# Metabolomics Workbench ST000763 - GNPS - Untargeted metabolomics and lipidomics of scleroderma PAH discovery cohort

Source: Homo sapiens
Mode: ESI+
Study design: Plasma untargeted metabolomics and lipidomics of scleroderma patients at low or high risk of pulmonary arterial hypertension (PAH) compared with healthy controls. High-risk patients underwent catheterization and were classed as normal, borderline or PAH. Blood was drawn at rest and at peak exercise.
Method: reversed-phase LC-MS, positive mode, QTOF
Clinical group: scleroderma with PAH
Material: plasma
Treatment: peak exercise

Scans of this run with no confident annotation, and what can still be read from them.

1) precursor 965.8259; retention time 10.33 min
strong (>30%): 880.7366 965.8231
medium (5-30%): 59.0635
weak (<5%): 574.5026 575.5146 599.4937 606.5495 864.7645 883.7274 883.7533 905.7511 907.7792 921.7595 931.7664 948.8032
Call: Tentative composition C61H109N2O6+. This ion alone may not settle the call.
Assigned peaks: m/z 965.8231 C61H109N2O6+ precursor | m/z 880.7366 C56H98NO6+ (loss of C5H11N)

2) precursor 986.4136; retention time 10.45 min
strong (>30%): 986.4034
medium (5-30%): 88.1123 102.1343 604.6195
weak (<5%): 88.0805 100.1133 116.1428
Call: By mass alone: 116.1428 C7H18N+, 88.1123 C5H14N+.

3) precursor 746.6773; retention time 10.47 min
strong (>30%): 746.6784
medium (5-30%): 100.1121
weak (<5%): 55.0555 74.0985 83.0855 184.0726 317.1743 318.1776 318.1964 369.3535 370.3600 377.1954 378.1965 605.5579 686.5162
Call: Tentative composition C51H88NO2+.
Assigned peaks: m/z 746.6784 C51H88NO2+ precursor | m/z 83.0855 C6H11+

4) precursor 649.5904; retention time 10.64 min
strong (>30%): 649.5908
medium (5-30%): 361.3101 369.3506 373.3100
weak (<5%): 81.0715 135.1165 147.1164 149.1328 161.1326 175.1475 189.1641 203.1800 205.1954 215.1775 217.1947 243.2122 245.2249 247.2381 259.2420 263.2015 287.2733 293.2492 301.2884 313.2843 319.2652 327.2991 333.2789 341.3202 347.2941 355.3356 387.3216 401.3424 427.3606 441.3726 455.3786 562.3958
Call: A weak lead: CE 18:2, C45H76O2, [M+H]+.
Assigned peaks: m/z 649.5908 C45H77O2+ precursor | m/z 441.3726 C30H49O2+ | m/z 373.3100 C25H41O2+ | m/z 369.3506 C27H45+ | m/z 361.3101 C24H41O2+ | m/z 347.2941 C23H39O2+ | m/z 333.2789 C22H37O2+ | m/z 301.2884 C22H37+ | m/z 287.2733 C21H35+ | m/z 189.1641 C14H21+

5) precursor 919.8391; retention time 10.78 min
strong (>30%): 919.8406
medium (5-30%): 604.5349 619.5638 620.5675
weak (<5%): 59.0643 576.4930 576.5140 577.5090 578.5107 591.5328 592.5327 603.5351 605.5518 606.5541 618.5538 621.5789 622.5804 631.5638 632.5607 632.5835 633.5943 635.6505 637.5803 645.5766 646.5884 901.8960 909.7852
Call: Tentative composition C57H111N2O6+. This ion alone may not settle the call.
Assigned peaks: m/z 919.8406 C57H111N2O6+ precursor | m/z 646.5884 C42H78O4+• | m/z 645.5766 C37H77N2O6+ | m/z 633.5943 C40H77N2O3+ | m/z 632.5835 C37H78NO6+ | m/z 632.5607 C40H74NO4+ | m/z 621.5789 C40H77O4+ | m/z 605.5518 C39H73O4+ | m/z 603.5351 C39H71O4+ | m/z 578.5107 C36H68NO4+

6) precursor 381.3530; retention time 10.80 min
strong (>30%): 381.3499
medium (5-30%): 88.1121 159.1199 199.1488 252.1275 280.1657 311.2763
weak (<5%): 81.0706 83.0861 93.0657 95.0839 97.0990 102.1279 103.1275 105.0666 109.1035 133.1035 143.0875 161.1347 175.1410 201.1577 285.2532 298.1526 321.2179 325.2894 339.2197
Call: By mass alone: 102.1279 C6H16N+, 88.1121 C5H14N+, 83.0861 C6H11+, 81.0706 C6H9+.

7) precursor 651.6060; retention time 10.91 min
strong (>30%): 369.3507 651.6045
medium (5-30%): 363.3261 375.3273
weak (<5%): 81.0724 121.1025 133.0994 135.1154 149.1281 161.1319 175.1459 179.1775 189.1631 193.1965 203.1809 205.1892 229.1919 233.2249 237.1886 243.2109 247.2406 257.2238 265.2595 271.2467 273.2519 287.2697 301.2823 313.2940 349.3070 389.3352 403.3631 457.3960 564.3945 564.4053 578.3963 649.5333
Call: A weak lead: CE 18:1, C45H78O2, [M+H]+.
Assigned peaks: m/z 651.6045 C45H79O2+ precursor | m/z 375.3273 C25H43O2+ | m/z 369.3507 C27H45+ | m/z 363.3261 C24H43O2+ | m/z 243.2109 C18H27+ | m/z 189.1631 C14H21+ | m/z 161.1319 C12H17+

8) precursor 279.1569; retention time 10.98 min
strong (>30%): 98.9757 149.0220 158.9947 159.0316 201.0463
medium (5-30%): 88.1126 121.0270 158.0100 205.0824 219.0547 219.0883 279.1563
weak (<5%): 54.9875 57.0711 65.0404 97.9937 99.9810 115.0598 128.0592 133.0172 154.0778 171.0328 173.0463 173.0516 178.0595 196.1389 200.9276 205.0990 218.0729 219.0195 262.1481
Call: Reads as calcium adduct ion (CaC10H27N2O4+).

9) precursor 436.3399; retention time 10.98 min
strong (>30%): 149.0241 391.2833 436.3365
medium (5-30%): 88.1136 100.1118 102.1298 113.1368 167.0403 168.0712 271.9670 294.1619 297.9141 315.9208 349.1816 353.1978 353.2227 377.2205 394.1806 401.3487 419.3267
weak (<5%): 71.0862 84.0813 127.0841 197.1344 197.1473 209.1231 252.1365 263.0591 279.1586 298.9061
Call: Precursor loses C2H7N to 391.2833. By mass alone: 100.1118 C6H14N+, 71.0862 C5H11+.

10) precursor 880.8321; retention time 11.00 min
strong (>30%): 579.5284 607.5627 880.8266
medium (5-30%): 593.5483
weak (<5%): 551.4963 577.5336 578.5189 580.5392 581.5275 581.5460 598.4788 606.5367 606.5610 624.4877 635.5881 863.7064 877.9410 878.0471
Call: Ion formula C55H110NO6+; adduct and structure open. A better scan would help confirm this.

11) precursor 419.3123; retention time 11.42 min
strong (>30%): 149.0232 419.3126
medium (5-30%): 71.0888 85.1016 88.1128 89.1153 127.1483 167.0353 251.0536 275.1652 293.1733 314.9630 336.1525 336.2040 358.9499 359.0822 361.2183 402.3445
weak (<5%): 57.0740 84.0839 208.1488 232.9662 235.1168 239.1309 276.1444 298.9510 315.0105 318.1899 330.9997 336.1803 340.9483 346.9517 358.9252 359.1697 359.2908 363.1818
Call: Tentative composition C24H44NaO4+. A better scan would help confirm this.

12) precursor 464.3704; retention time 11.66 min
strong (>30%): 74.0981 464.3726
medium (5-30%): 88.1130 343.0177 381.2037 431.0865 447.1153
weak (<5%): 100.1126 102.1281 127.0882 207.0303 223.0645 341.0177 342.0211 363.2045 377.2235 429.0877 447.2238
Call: Tentative composition C28H50NO4+. A better scan would help confirm this.

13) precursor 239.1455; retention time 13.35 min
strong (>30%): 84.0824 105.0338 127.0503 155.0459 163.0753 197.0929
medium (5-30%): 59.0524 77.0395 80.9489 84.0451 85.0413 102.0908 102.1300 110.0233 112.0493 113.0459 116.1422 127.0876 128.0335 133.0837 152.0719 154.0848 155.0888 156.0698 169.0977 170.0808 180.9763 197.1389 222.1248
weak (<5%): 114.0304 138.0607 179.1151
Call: No confident match or formula.

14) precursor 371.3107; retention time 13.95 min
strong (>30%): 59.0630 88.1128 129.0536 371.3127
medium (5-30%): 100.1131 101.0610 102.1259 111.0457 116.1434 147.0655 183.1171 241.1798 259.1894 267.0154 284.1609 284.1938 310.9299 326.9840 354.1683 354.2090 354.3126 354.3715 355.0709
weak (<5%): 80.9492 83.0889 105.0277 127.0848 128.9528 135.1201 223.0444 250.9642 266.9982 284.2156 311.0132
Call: By mass alone: 116.1434 C7H18N+, 88.1128 C5H14N+.

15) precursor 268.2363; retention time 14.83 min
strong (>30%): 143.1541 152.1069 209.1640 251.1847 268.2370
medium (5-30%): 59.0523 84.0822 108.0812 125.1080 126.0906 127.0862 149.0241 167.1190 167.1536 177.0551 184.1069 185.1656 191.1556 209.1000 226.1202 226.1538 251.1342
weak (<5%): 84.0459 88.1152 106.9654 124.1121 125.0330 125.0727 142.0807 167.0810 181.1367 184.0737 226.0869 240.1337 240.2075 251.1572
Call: Precursor loses C3H9N to 209.1640. By mass alone: 167.1536 C10H19N2+, 152.1069 C9H14NO+, 143.1541 C8H19N2+.

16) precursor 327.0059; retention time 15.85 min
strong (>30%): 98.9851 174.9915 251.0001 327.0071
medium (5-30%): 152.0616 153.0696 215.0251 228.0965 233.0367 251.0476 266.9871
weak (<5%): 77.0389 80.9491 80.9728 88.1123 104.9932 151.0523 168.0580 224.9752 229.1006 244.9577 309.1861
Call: Likely formula C9H18Cl3O4P ([M+H]+, ion C9H19Cl3O4P+).
